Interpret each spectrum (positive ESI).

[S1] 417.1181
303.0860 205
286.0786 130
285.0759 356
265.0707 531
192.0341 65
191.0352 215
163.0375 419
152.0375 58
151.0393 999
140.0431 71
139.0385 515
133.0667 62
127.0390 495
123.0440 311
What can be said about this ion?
Best ion formula, uncertain: C21H21O9+. Estimated probability 0.66. Observed at 3.5 min.
Peak formulas, by exact mass: 303.0860 = C16H15O6+ | 285.0759 = C16H13O5+ | 265.0707 = C13H13O6+ | 151.0393 = C8H7O3+ | 139.0385 = C7H7O3+ | 127.0390 = C6H7O3+ | 123.0440 = C7H7O2+

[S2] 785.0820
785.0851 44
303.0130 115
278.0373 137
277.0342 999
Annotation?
Likely formula C34H24O22 ([M+H]+, ion C34H25O22+). Estimated probability 0.98. Observed at 3.5 min.
Peak formulas, by exact mass: 785.0851 = C34H25O22+ precursor | 277.0342 = C13H9O7+
Possible structures for C34H24O22 [M+H]+ (probability): Pedunculagin, O=C1OCC2OC(O)C3OC(=O)c4cc(O)c(O)c(O)c4-c4c(cc(O)c(O)c4O)C(=O)OC3C2OC(=O)c2cc(O)c(O)c(O)c2-c2c1cc(O)c(O)c2O: 30% | none of these: 70%

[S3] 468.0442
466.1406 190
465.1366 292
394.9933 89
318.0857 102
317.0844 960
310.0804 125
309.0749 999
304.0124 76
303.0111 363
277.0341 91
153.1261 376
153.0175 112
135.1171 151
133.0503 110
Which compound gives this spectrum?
Small ions: 135.1171 C10H15+. No formula scored well. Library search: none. Observed at 3.7 min.

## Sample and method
Source given for the study: food metagenome
Acquired on: maXis
Run details: material: strawberry; method: dilution 1x
Data set: GFOP - subsets - Qemistree
Tags: food, global foodomics
MassIVE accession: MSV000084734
